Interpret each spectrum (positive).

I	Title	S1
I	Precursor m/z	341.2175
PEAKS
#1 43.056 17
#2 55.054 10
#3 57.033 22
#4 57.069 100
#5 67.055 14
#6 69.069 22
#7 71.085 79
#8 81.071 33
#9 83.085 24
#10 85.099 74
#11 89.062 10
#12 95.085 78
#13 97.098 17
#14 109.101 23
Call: Small ions: 109.101 C8H13+, 95.085 C7H11+, 83.085 C6H11+, 81.071 C6H9+, 71.085 C5H11+, 69.069 C5H9+, 67.055 C5H7+, 57.069 C4H9+, 57.033 C3H5O+, 55.054 C4H7+, 43.056 C3H7+. Candidate ion formulas, none certain: C15H33O8+, score 0.30; C16H29N4O4+, score 0.10. The spectrum may be mixed. RT 54 s.

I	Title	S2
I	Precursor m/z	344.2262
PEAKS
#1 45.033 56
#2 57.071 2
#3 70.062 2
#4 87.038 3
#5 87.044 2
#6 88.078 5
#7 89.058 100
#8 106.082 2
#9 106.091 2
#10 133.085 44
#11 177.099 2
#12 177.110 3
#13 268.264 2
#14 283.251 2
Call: Composition C14H34NO8+; not identified further. Likely class: Organooxygen compounds. A better scan would help confirm this. RT 53 s.
Peaks:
45.033 = C2H5O+
133.085 = C6H13O3+

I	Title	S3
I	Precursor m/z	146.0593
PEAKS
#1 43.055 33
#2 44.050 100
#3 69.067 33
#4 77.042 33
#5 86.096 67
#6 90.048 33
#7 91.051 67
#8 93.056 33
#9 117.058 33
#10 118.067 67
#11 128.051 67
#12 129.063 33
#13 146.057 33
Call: Composition C9H8NO+; not identified further. RT 51 s.

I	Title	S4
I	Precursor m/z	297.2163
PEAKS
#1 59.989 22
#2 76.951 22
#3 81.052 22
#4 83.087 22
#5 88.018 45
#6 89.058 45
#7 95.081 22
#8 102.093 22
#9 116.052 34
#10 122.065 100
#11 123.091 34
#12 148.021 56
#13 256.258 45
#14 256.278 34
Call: Small ions: 102.093 C5H12NO+. The spectrum may be mixed. RT 54 s.

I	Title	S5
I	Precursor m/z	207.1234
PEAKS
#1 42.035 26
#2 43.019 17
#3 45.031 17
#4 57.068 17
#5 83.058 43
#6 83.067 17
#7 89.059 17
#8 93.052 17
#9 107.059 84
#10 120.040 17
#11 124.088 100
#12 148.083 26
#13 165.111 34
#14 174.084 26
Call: Ion formula probably C10H15N4O+. This spectrum alone may not be enough to confirm it. Much of the strong signal is not assigned to this ion. RT 52 s.

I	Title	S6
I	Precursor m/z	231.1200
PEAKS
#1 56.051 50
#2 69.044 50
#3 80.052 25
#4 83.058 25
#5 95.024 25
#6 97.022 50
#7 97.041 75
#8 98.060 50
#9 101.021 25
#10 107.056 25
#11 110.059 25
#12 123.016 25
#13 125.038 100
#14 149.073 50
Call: Ion formula probably C9H20NaO5+. This ion alone may not settle the call. Much of the strong signal is not assigned to this ion. RT 51 s.

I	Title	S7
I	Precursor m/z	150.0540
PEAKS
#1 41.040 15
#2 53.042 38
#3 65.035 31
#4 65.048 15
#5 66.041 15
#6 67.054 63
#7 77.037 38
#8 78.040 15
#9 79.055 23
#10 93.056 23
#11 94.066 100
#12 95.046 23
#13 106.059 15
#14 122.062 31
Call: Composition C8H8NO2+; not identified further. A better scan would help confirm this. RT 52 s.

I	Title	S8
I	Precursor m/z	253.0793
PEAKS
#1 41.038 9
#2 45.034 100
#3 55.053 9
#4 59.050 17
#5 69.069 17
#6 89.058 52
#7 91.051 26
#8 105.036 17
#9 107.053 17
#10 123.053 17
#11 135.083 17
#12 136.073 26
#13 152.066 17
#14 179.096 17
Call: Small ions: 69.069 C5H9+, 59.050 C3H7O+, 55.053 C4H7+, 45.034 C2H5O+, 41.038 C3H5+. The spectrum may be mixed. RT 57 s.

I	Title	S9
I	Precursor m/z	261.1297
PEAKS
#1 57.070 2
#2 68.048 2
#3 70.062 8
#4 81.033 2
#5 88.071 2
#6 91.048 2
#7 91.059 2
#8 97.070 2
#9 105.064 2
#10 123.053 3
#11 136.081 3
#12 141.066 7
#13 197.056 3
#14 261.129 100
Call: Ion formula probably C10H22NaO6+. This ion alone may not settle the call. RT 62 s.

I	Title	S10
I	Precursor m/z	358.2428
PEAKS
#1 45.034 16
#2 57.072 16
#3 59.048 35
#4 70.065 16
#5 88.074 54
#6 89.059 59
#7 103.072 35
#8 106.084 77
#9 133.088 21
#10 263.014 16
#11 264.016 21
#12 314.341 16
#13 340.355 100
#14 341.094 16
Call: Ion formula probably C15H36NO8+. RT 52 s.

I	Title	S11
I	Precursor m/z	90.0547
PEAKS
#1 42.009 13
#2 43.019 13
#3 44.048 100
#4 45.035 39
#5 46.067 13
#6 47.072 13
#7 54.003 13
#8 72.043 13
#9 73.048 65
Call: Likely formula C3H7NO2 ([M+H]+, ion C3H8NO2+). RT 54 s.

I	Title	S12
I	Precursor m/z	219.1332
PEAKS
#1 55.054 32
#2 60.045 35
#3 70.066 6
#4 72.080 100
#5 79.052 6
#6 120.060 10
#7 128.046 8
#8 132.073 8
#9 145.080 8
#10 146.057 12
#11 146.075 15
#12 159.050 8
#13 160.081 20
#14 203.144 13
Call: Small ions: 72.080 C4H10N+, 70.066 C4H8N+, 60.045 C2H6NO+, 55.054 C4H7+. Candidate ion formulas, none certain: C9H19N2O4+, score 0.24. The spectrum may be mixed. RT 64 s.

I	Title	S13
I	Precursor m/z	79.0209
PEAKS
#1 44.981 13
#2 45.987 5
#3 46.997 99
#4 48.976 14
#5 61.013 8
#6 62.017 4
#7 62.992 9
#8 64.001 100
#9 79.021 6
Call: Ion formula probably C2H7OS+. A better scan would help confirm this. Much of the strong signal is not assigned to this ion. RT 53 s.

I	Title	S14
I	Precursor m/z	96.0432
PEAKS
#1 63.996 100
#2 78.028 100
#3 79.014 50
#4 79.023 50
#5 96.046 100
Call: Composition C5H6NO+; not identified further. A better scan would help confirm this. Much of the strong signal is not assigned to this ion. RT 58 s.

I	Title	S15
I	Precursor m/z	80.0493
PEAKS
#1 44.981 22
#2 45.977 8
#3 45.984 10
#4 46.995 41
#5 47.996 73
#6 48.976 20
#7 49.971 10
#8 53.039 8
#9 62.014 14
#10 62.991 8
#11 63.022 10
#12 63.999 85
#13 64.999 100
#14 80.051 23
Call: Composition C5H6N+; not identified further. May be an in-source fragment. Much of the strong signal is not assigned to this ion. RT 54 s.

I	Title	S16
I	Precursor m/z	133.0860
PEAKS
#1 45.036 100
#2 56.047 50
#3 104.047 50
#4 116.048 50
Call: Ion formula probably C6H13O3+. May be an in-source fragment. RT 51 s.

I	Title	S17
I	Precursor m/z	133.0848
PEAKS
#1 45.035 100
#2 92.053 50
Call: Composition C6H13O3+; not identified further. A better scan would help confirm this. Much of the strong signal is not assigned to this ion. RT 58 s.

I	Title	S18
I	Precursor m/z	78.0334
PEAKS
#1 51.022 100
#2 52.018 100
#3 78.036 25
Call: Ion formula probably C5H4N+. May be an in-source fragment. RT 59 s.
Peaks:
51.022 = C4H3+ loss of HCN
52.018 = C3H2N+ loss of C2H2

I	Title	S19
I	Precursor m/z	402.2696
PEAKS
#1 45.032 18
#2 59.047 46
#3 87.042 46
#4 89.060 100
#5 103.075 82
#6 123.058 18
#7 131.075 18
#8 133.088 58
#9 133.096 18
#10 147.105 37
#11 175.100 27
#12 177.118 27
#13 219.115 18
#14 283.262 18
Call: Ion formula probably C17H40NO9+. RT 57 s.
Peaks:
89.060 = C4H9O2+
103.075 = C5H11O2+

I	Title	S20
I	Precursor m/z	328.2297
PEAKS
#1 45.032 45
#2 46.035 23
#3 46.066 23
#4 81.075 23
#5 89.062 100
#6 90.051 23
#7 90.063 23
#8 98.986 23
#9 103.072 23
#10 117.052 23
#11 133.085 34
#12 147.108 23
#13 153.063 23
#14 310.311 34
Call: Small ions: 46.066 C2H8N+. The spectrum may be mixed. RT 53 s.

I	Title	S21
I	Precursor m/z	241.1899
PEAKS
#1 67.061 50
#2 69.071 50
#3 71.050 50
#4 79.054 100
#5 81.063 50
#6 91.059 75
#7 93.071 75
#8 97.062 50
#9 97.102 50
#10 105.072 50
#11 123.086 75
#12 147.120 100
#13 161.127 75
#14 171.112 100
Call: Small ions: 97.102 C7H13+, 93.071 C7H9+, 79.054 C6H7+, 69.071 C5H9+. Candidate ion formulas, none certain: C13H25N2O2+, score 0.30. RT 51 s.

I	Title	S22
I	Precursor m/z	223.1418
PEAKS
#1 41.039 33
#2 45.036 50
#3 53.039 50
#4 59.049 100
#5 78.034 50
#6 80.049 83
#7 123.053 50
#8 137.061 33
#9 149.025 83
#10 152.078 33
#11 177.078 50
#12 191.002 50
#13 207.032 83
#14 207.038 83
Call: Ion formula probably C10H20N2NaO2+. This ion alone may not settle the call. Much of the strong signal is not assigned to this ion. RT 54 s.

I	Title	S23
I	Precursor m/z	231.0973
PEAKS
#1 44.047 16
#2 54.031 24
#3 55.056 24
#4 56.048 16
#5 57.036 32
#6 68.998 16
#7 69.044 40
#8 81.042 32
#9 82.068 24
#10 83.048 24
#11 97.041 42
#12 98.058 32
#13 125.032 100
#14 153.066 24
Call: Losses from the precursor: C6H10O5 to 69.044. Small ions: 97.041 C4H5N2O+, 69.044 C3H5N2+. Candidate ion formulas, none certain: C9H15N2O5+, score 0.11. RT 54 s.

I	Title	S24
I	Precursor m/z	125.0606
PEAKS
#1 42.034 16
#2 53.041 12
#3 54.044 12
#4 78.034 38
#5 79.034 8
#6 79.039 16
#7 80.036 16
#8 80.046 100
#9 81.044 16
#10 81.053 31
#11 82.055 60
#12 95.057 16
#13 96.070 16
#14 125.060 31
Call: Ion formula probably C6H7N2O+. What was isolated is the M+2 isotope of that ion. The spectrum may be mixed. RT 58 s.

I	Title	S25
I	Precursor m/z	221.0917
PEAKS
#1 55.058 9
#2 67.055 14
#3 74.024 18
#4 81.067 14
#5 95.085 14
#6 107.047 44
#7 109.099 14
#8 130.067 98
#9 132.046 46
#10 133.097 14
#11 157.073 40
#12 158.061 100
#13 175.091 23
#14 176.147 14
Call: Small ions: 74.024 C2H4NO2+, 67.055 C5H7+. RT 52 s.

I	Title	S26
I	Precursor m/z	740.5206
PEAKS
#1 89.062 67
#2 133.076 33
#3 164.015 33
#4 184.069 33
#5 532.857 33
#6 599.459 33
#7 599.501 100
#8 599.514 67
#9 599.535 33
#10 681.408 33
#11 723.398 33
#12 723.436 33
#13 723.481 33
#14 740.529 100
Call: Ion formula probably C41H75NO8P+. RT 56 s.

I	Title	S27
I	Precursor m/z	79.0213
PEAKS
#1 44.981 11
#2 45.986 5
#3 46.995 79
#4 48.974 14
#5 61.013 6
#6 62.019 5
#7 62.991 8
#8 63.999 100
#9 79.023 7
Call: Composition C2H7OS+; not identified further. Likely class: Sulfoxides. RT 54 s.
Peaks:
44.981 = CHS+ loss of CH6O
46.995 = CH3S+ loss of CH4O
48.974 = HOS+ loss of C2H6
62.991 = CH3OS+ loss of CH4

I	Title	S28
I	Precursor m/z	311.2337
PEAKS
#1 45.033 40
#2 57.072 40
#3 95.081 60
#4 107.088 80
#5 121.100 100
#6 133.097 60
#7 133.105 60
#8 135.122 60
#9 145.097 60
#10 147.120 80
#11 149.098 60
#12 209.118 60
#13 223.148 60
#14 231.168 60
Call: Small ions: 45.033 C2H5O+. RT 52 s.

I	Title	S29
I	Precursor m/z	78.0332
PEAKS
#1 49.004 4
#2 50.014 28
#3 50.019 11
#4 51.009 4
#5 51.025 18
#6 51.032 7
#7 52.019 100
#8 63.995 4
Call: Likely formula C5H3N ([M+H]+, ion C5H4N+). A better scan would help confirm this. RT 60 s.
Peaks:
52.019 = C3H2N+ loss of C2H2

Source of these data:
Source: Homo sapiens
Mass spectrometer: ABI Sciex 6600 TripleTOF
Sample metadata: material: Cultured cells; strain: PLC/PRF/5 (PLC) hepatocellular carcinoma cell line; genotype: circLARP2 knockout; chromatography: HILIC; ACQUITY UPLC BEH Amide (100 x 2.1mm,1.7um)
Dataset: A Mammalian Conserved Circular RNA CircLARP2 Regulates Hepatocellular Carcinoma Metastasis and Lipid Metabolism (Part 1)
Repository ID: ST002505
